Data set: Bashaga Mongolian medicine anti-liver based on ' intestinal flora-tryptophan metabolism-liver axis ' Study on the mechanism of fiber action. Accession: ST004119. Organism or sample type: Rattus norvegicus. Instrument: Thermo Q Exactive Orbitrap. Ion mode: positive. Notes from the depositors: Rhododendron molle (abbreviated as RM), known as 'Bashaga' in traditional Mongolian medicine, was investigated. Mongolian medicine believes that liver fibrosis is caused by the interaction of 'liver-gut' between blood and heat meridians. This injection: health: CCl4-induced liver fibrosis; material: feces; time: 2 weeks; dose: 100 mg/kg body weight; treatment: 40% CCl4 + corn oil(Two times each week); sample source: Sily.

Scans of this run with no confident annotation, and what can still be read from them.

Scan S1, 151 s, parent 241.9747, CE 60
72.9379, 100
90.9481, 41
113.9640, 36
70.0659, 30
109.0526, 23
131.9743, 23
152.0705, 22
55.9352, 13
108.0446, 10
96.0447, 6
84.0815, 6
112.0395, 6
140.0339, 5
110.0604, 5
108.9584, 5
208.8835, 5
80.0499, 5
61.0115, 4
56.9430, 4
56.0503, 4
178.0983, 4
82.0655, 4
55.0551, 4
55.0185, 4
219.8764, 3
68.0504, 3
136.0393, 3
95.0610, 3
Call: Formula: undetermined. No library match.

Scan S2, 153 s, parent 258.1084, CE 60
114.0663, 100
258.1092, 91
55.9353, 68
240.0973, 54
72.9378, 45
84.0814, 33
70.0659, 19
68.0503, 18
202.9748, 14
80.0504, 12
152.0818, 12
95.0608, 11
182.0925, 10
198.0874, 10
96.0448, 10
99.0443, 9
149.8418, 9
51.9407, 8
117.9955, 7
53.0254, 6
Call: Low-mass fragments fit 114.0663 C4H8N3O+, 99.0443 C5H7O2+, 96.0448 C5H6NO+, 95.0608 C5H7N2+, 84.0814 C5H10N+, 70.0659 C4H8N+, 68.0503 C4H6N+. Formula: undetermined. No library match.

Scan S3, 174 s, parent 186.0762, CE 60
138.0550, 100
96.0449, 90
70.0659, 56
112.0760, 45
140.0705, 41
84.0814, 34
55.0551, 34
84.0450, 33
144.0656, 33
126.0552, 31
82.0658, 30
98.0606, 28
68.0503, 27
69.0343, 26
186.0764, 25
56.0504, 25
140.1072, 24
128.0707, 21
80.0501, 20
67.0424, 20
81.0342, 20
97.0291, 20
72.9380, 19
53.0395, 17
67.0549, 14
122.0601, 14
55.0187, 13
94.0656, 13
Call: C8H12NO4+; most likely C8H15NO6 as [M+H-2H2O]+. No structure assigned. (p = 0.71).
Structure candidates, most likely first: N-acetylglucosamine, CC(=O)NC1C(O)OC(CO)C(O)C1O as [M+H-2H2O]+ (0.27) | CC(=O)NC1C2OCC(O2)C(O)C1O as [M+H-H2O]+ (0.17) | N-Acetyl-D-Mannosamine, CC(=O)NC(C=O)C(O)C(O)C(O)CO as [M+H-2H2O]+ (0.13) | CC(=O)NC1=CC(O)C(CO)OC1O as [M+H-H2O]+ (0.04) | none of these (0.39)
Peaks: 53.0395 C4H5+ | 55.0187 C3H3O+ | 55.0551 C4H7+ | 56.0504 C3H6N+ | 67.0549 C5H7+ | 68.0503 C4H6N+ | 69.0343 C4H5O+ | 70.0659 C4H8N+ | 80.0501 C5H6N+ | 81.0342 C5H5O+ | 82.0658 C5H8N+ | 84.0450 C4H6NO+ | 84.0814 C5H10N+ | 94.0656 C6H8N+ | 96.0449 C5H6NO+ | 97.0291 C5H5O2+ | 98.0606 C5H8NO+ | 112.0760 C6H10NO+ | 122.0601 C7H8NO+ | 126.0552 C6H8NO2+ | 128.0707 C6H10NO2+ | 138.0550 C7H8NO2+ | 140.0705 C7H10NO2+ | 144.0656 C6H10NO3+ | 186.0764 C8H12NO4+ precursor

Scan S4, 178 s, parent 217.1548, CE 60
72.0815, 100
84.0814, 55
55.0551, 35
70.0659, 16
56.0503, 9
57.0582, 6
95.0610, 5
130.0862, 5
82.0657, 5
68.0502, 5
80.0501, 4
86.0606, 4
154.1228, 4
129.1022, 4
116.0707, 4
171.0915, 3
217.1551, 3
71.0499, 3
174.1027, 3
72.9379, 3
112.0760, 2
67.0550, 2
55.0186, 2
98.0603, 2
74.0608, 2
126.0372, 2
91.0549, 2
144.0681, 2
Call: C10H21N2O3+; most likely C10H20N2O3 as [M+H]+. No structure assigned. (p = 0.83).
Structure candidates for C10H20N2O3 [M+H]+, most likely first: Valylvaline, CC(C)C(N)C(=O)NC(C(=O)O)C(C)C (0.24) | none of these (0.76)
Peaks: 55.0551 C4H7+ | 56.0503 C3H6N+ | 68.0502 C4H6N+ | 70.0659 C4H8N+ | 72.0815 C4H10N+ | 80.0501 C5H6N+ | 82.0657 C5H8N+ | 84.0814 C5H10N+ | 86.0606 C4H8NO+ | 95.0610 C5H7N2+ | 129.1022 C6H13N2O+ | 130.0862 C6H12NO2+ | 154.1228 C9H16NO+ | 217.1551 C10H21N2O3+ precursor

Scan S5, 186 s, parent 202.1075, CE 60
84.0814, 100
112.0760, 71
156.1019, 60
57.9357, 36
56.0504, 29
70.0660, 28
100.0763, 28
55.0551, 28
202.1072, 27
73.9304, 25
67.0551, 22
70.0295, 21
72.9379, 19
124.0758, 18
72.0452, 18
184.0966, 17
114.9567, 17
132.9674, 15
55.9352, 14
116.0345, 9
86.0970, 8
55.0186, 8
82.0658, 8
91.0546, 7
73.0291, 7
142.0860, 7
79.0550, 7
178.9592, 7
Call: C9H16NO4+; most likely C9H15NO4 as [M+H]+. No structure assigned. (p = 0.77).
Peaks: 55.0186 C3H3O+ | 55.0551 C4H7+ | 56.0504 C3H6N+ | 67.0551 C5H7+ | 70.0295 C3H4NO+ | 70.0660 C4H8N+ | 72.0452 C3H6NO+ | 73.0291 C3H5O2+ | 79.0550 C6H7+ | 82.0658 C5H8N+ | 84.0814 C5H10N+ | 86.0970 C5H12N+ | 91.0546 C7H7+ | 100.0763 C5H10NO+ | 112.0760 C6H10NO+ | 116.0345 C4H6NO3+ | 124.0758 C7H10NO+ | 142.0860 C7H12NO2+ | 156.1019 C8H14NO2+ | 202.1072 C9H16NO4+ precursor

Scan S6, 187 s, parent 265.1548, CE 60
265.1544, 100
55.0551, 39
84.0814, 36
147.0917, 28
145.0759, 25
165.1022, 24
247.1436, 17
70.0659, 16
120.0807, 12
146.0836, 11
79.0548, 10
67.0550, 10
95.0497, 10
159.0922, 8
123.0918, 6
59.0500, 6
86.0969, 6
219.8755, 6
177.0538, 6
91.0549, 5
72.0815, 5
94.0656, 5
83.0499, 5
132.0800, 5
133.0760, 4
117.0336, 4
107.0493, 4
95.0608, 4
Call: [M+H]+ of C14H20N2O3; a weak lead is Valylphenylalanine, CC(C)C(N)C(=O)NC(Cc1ccccc1)C(=O)O or something close to it. Likely class: Carboxylic acids and derivatives. A better scan would help confirm this. (p = 0.68).
Structure candidates for C14H20N2O3 [M+H]+, most likely first: Valylphenylalanine, CC(C)C(N)C(=O)NC(Cc1ccccc1)C(=O)O (0.68) | none of these (0.32)
Peaks: 55.0551 C4H7+ | 59.0500 C3H7O+ | 67.0550 C5H7+ | 70.0659 C4H8N+ | 72.0815 C4H10N+ | 79.0548 C6H7+ | 83.0499 C5H7O+ | 84.0814 C5H10N+ | 86.0969 C5H12N+ | 91.0549 C7H7+ | 94.0656 C6H8N+ | 95.0497 C6H7O+ | 95.0608 C5H7N2+ | 107.0493 C7H7O+ | 117.0336 C8H5O+ | 120.0807 C8H10N+ | 123.0918 C7H11N2+ | 133.0760 C8H9N2+ | 145.0759 C9H9N2+ | 146.0836 C9H10N2+• | 147.0917 C9H11N2+ | 159.0922 C10H11N2+ | 165.1022 C9H13N2O+ | 265.1544 C14H21N2O3+ precursor

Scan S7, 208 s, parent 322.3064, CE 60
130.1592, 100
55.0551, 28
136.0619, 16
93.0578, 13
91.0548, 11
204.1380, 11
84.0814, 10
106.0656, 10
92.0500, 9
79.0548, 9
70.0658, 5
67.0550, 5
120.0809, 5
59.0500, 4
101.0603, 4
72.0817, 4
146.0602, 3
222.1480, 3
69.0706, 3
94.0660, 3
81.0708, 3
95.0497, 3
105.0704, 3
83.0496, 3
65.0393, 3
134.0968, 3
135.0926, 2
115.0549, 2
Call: Low-mass fragments fit 130.1592 C8H20N+, 106.0656 C7H8N+, 92.0500 C6H6N+, 91.0548 C7H7+, 84.0814 C5H10N+, 79.0548 C6H7+. Formula: undetermined. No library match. The spectrum may be mixed.

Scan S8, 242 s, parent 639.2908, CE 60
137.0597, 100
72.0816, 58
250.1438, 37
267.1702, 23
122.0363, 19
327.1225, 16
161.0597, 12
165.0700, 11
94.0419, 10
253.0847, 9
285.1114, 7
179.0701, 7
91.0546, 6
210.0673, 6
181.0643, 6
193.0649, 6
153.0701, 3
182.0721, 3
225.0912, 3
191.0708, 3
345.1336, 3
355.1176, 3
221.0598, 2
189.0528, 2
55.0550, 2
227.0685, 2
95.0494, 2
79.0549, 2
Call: Low-mass fragments fit 91.0546 C7H7+, 72.0816 C4H10N+. Formula: undetermined. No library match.

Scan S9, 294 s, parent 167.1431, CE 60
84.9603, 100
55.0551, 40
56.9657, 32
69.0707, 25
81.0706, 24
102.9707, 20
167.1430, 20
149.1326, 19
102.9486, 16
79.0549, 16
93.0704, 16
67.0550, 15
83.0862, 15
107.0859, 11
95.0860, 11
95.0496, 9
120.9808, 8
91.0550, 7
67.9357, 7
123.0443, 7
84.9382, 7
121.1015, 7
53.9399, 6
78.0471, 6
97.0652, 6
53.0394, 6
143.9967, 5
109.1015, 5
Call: Best ion formula, uncertain: C11H19O+. (p = 0.66).
Peaks: 53.0394 C4H5+ | 55.0551 C4H7+ | 67.0550 C5H7+ | 69.0707 C5H9+ | 79.0549 C6H7+ | 81.0706 C6H9+ | 83.0862 C6H11+ | 91.0550 C7H7+ | 93.0704 C7H9+ | 95.0496 C6H7O+ | 95.0860 C7H11+ | 97.0652 C6H9O+ | 107.0859 C8H11+ | 109.1015 C8H13+ | 121.1015 C9H13+ | 149.1326 C11H17+ | 167.1430 C11H19O+ precursor

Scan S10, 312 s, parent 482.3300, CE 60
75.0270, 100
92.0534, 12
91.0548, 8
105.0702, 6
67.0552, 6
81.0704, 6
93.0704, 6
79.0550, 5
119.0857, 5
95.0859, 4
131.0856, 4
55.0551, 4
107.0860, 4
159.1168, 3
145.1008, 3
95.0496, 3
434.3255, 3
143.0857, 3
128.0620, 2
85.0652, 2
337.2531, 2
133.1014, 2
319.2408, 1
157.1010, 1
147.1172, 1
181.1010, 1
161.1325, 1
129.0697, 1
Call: Tentatively CSCCNC(=O)CCC(C)C1CCC2C3C(O)C(O)C4CC(O)CCC4(C)C3CCC12C (C27H47NO4S, [M+H]+). Likely class: Steroids and steroid derivatives. (p = 0.52).
Structure candidates for C27H47NO4S [M+H]+, most likely first: CSCCNC(=O)CCC(C)C1CCC2C3C(O)C(O)C4CC(O)CCC4(C)C3CCC12C (0.52) | CSCCNC(=O)CCC(C)C1CCC2C3C(O)CC4CC(O)CCC4(C)C3CC(O)C12C (0.14) | none of these (0.34)
Peaks: 67.0552 C5H7+ | 75.0270 C3H7S+ | 79.0550 C6H7+ | 81.0704 C6H9+ | 91.0548 C7H7+ | 92.0534 C3H10NS+ | 93.0704 C7H9+ | 95.0859 C7H11+ | 105.0702 C8H9+ | 119.0857 C9H11+

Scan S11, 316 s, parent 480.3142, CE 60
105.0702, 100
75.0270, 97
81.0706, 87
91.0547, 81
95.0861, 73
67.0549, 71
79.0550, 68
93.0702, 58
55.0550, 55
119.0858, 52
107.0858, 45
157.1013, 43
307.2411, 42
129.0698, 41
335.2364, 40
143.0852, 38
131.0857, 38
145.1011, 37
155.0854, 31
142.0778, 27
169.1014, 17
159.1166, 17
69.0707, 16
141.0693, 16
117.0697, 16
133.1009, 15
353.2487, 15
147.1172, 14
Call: Best ion formula, uncertain: C27H46NO4S+. (p = 0.80).
Peaks: 55.0550 C4H7+ | 67.0549 C5H7+ | 69.0707 C5H9+ | 75.0270 C3H7S+ | 79.0550 C6H7+ | 81.0706 C6H9+ | 91.0547 C7H7+ | 93.0702 C7H9+ | 95.0861 C7H11+ | 105.0702 C8H9+ | 107.0858 C8H11+ | 117.0697 C9H9+ | 119.0858 C9H11+ | 129.0698 C10H9+ | 131.0857 C10H11+ | 133.1009 C10H13+ | 142.0778 C11H10+• | 143.0852 C11H11+ | 145.1011 C11H13+ | 147.1172 C11H15+ | 155.0854 C12H11+ | 157.1013 C12H13+ | 159.1166 C12H15+ | 169.1014 C13H13+ | 353.2487 C24H33O2+

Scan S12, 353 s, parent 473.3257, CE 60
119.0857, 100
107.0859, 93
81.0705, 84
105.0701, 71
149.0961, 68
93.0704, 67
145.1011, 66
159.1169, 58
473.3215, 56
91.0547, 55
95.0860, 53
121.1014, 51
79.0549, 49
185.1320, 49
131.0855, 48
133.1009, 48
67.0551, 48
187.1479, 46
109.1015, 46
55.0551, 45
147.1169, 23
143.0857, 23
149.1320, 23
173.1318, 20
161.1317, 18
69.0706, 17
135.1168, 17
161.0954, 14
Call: Low-mass fragments fit 143.0857 C11H11+, 121.1014 C9H13+, 119.0857 C9H11+, 109.1015 C8H13+, 107.0859 C8H11+, 105.0701 C8H9+, 95.0860 C7H11+, 93.0704 C7H9+, 91.0547 C7H7+, 81.0705 C6H9+, 79.0549 C6H7+, 69.0706 C5H9+. Formula: undetermined. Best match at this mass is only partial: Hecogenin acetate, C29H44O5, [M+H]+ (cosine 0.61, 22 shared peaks).

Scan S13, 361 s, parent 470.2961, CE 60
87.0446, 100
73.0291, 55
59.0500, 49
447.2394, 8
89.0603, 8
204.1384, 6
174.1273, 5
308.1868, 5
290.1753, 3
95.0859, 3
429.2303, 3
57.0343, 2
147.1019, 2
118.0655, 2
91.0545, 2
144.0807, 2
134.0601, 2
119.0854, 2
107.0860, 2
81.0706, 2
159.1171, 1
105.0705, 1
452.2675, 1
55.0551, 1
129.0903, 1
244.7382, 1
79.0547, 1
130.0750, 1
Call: Best ion formula, uncertain: C21H44NO10+. (p = 0.57).
Peaks: 59.0500 C3H7O+ | 73.0291 C3H5O2+ | 87.0446 C4H7O2+ | 89.0603 C4H9O2+ | 204.1384 C13H18NO+

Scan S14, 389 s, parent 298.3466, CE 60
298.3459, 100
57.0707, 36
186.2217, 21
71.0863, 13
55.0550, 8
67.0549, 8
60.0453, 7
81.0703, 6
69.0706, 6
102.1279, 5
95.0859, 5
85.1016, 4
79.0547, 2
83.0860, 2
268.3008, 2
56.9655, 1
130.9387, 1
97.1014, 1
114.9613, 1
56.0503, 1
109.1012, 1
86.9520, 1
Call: Low-mass fragments fit 102.1279 C6H16N+, 95.0859 C7H11+, 85.1016 C6H13+, 81.0703 C6H9+, 79.0547 C6H7+, 71.0863 C5H11+, 69.0706 C5H9+, 67.0549 C5H7+. Formula: undetermined. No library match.

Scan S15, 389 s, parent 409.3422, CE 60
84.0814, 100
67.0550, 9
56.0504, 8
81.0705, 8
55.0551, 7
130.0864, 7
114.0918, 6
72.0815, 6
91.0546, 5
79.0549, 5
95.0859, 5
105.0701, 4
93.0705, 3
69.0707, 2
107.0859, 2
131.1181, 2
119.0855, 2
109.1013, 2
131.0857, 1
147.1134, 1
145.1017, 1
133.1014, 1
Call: C24H45N2O3+; most likely C24H44N2O3 as [M+H]+. No structure assigned. Likely class: Carboxylic acids and derivatives. A better scan would help confirm this. (p = 0.92).
Peaks: 55.0551 C4H7+ | 56.0504 C3H6N+ | 67.0550 C5H7+ | 72.0815 C4H10N+ | 79.0549 C6H7+ | 81.0705 C6H9+ | 84.0814 C5H10N+ | 91.0546 C7H7+ | 95.0859 C7H11+ | 105.0701 C8H9+ | 114.0918 C6H12NO+ | 130.0864 C6H12NO2+

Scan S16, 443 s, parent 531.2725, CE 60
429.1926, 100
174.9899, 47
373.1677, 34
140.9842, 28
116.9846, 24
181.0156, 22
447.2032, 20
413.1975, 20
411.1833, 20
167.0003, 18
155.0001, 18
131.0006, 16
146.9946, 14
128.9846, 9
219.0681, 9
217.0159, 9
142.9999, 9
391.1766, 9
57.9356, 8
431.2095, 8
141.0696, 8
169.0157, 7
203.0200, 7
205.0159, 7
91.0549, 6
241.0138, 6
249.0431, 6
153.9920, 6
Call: Low-mass fragments fit 91.0549 C7H7+. Formula: undetermined. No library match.

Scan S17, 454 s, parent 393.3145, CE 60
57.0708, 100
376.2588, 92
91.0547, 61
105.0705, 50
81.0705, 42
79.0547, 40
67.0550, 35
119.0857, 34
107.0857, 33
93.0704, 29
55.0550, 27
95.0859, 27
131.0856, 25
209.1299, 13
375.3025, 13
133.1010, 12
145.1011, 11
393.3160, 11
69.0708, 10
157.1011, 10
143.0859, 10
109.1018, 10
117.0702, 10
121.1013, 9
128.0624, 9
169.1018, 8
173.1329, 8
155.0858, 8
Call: Best ion formula, uncertain: C28H41O+. Another ion of the same compound would help confirm this. (p = 0.90).
Peaks: 55.0550 C4H7+ | 57.0708 C4H9+ | 67.0550 C5H7+ | 69.0708 C5H9+ | 79.0547 C6H7+ | 81.0705 C6H9+ | 91.0547 C7H7+ | 93.0704 C7H9+ | 95.0859 C7H11+ | 105.0705 C8H9+ | 107.0857 C8H11+ | 109.1018 C8H13+ | 117.0702 C9H9+ | 119.0857 C9H11+ | 121.1013 C9H13+ | 131.0856 C10H11+ | 133.1010 C10H13+ | 143.0859 C11H11+ | 145.1011 C11H13+ | 155.0858 C12H11+ | 157.1011 C12H13+ | 169.1018 C13H13+ | 173.1329 C13H17+ | 393.3160 C28H41O+ precursor

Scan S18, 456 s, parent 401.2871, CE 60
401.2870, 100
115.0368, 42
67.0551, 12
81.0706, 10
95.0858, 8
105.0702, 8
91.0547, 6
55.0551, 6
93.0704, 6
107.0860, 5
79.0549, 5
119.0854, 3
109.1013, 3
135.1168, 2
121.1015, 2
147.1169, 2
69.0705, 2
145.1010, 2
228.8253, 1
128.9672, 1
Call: Best ion formula, uncertain: C20H42NaO6+. (p = 0.50).
Peaks: 55.0551 C4H7+ | 67.0551 C5H7+ | 69.0705 C5H9+ | 79.0549 C6H7+ | 81.0706 C6H9+ | 91.0547 C7H7+ | 93.0704 C7H9+ | 95.0858 C7H11+ | 105.0702 C8H9+ | 107.0860 C8H11+ | 109.1013 C8H13+ | 115.0368 C3H8NaO3+ | 119.0854 C9H11+ | 121.1015 C9H13+ | 135.1168 C10H15+ | 147.1169 C11H15+ | 401.2870 C20H42NaO6+ precursor

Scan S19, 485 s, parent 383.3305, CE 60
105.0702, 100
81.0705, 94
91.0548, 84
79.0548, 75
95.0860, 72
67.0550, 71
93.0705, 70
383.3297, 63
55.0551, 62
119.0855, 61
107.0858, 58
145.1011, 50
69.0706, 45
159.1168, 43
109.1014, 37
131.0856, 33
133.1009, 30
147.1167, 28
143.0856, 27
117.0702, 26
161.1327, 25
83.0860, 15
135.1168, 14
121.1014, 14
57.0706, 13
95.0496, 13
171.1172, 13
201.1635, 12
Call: Candidate ion formulas, none certain: C27H43O+ (72% of fragment height). If C27H43O+: main product ions: 171.1172 C13H15+, 161.1327 C12H17+, 159.1168 C12H15+, 147.1167 C11H15+, 145.1011 C11H13+, 143.0856 C11H11+, 135.1168 C10H15+, 133.1009 C10H13+, 131.0856 C10H11+, 121.1014 C9H13+, 119.0855 C9H11+, 117.0702 C9H9+, 109.1014 C8H13+, 107.0858 C8H11+, 105.0702 C8H9+, 95.0860 C7H11+, 95.0496 C6H7O+, 93.0705 C7H9+, 91.0548 C7H7+, 83.0860 C6H11+, 81.0705 C6H9+, 79.0548 C6H7+, 69.0706 C5H9+, 67.0550 C5H7+, 57.0706 C4H9+, 55.0551 C4H7+. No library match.
